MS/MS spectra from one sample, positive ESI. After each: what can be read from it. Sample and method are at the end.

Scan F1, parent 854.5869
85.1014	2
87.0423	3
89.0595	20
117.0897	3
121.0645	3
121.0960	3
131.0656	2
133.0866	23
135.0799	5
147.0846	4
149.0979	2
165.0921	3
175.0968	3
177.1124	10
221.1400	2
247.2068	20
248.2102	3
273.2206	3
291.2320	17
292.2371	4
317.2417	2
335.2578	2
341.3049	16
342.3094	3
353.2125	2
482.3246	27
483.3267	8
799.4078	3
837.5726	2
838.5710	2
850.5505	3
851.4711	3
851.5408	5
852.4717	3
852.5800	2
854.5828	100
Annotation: Ion formula probably C43H84NO15+. A better scan would help confirm this. RT 381 s.

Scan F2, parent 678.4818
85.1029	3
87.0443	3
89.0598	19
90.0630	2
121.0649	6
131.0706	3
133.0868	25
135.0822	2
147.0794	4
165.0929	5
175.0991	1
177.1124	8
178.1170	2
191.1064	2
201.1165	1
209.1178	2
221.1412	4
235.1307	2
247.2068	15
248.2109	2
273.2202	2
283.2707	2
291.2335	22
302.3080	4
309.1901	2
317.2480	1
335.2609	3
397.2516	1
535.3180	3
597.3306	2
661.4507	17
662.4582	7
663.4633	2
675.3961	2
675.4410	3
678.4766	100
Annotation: Tentatively CCCCCCCCCc1ccc(OCCOCCOCCOCCOCCOCCOCCOCCOCCOCCO)cc1 or a related isomer (C35H64O11, [M+NH4]+). RT 381 s.
Candidates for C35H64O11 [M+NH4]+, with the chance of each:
  27% CCCCCCCCCc1ccc(OCCOCCOCCOCCOCCOCCOCCOCCOCCOCCO)cc1
  16% CCCCCCC(C)(C)c1ccc(OCCOCCOCCOCCOCCOCCOCCOCCOCCOCCO)cc1
  4% CC(C)CC(C)CC(C)c1ccc(OCCOCCOCCOCCOCCOCCOCCOCCOCCOCCO)cc1
  53% not listed

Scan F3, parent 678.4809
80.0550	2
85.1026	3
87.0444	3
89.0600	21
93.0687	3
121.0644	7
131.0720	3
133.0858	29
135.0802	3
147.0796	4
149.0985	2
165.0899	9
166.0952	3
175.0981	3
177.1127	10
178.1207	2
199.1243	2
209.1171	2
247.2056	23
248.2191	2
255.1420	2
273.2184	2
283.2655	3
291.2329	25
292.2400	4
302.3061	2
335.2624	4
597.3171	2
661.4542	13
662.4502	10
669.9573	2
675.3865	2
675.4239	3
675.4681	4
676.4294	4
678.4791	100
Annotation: Precursor loses NH3 to 661.4542. Ion formula probably C35H68NO11+. RT 382 s.

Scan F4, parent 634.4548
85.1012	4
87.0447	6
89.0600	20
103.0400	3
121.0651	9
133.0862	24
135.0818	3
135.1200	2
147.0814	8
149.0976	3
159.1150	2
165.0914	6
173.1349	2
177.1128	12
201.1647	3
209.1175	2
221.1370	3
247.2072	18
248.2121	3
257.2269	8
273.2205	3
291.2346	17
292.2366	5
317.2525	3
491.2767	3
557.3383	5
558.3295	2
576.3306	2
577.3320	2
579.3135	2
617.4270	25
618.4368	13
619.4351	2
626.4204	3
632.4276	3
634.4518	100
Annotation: [M+NH4]+ of C33H60O10; best candidate, uncertain: Nonoxynol-9, CCCCCCCCCc1ccc(OCCOCCOCCOCCOCCOCCOCCOCCOCCO)cc1. Likely class: Phenol ethers. RT 382 s.
Candidates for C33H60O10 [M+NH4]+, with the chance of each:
  52% Nonoxynol-9, CCCCCCCCCc1ccc(OCCOCCOCCOCCOCCOCCOCCOCCOCCO)cc1
  7% CCC(C)CCC(CC)c1ccc(OCCOCCOCCOCCOCCOCCOCCOCCOCCO)cc1
  6% CCC(C)CC(C)(CC)c1ccc(OCCOCCOCCOCCOCCOCCOCCOCCOCCO)cc1
  5% CCCCCCC(C)(C)c1ccc(OCCOCCOCCOCCOCCOCCOCCOCCOCCO)cc1
  30% not listed

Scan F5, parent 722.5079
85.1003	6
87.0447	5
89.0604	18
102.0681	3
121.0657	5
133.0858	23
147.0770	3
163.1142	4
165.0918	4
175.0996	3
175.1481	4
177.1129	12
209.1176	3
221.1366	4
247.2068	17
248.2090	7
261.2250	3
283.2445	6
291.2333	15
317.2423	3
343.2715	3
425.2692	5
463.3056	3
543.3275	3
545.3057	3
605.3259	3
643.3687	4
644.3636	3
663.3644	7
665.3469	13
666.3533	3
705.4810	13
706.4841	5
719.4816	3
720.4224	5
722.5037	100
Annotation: Precursor loses NH3 to 705.4810. [M+NH4]+ of C37H68O12; best candidate, uncertain: CCCCCCCCCc1ccc(OCCOCCOCCOCCOCCOCCOCCOCCOCCOCCOCCO)cc1. A better scan would help confirm this. RT 382 s.
Candidates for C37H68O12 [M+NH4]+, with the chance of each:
  65% CCCCCCCCCc1ccc(OCCOCCOCCOCCOCCOCCOCCOCCOCCOCCOCCO)cc1
  4% CCCCCCC(C)(C)c1ccc(OCCOCCOCCOCCOCCOCCOCCOCCOCCOCCOCCO)cc1
  31% not listed

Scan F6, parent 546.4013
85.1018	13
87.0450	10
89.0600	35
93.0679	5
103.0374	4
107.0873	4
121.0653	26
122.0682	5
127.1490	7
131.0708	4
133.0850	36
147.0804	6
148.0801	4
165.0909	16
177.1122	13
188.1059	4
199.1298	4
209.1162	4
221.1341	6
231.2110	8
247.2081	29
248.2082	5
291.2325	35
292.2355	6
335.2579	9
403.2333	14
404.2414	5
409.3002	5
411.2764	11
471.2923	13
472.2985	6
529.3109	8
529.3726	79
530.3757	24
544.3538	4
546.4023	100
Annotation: Tentatively CCCCCCCCCc1ccc(OCCOCCOCCOCCOCCOCCOCCO)cc1 or a related isomer (C29H52O8, [M+NH4]+). RT 383 s.
Candidates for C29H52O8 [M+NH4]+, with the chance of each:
  21% CCCCCCC(C)(C)c1ccc(OCCOCCOCCOCCOCCOCCOCCO)cc1
  12% CCCCCCCCCc1ccc(OCCOCCOCCOCCOCCOCCOCCO)cc1
  67% not listed

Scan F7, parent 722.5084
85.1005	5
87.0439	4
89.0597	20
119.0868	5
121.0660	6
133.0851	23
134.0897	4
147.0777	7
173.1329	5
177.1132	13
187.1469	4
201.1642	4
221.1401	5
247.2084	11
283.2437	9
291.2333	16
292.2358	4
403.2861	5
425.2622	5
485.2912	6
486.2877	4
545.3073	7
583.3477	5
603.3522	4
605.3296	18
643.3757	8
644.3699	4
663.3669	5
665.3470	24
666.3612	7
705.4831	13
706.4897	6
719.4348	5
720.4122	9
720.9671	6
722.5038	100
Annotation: Precursor loses NH3 to 705.4831. Ion formula probably C37H72NO12+. A better scan would help confirm this. RT 383 s.

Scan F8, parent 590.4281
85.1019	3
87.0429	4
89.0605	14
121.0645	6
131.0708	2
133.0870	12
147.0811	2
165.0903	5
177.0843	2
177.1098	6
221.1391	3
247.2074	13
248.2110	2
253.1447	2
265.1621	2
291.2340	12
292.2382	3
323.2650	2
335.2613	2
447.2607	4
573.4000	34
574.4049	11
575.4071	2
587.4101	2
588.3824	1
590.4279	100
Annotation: [M+NH4]+ of C31H56O9; best candidate, uncertain: CCCCCCCCCc1ccc(OCCOCCOCCOCCOCCOCCOCCOCCO)cc1. A better scan would help confirm this. RT 384 s.
Candidates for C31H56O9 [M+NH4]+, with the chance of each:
  62% CCCCCCCCCc1ccc(OCCOCCOCCOCCOCCOCCOCCOCCO)cc1
  38% not listed

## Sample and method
Organism or sample type: Homo sapiens
Acquired on: maXis impact HD
This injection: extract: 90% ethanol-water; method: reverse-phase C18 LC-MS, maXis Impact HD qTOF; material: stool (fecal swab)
Study: American Gut Phase 1 - Metabolomics
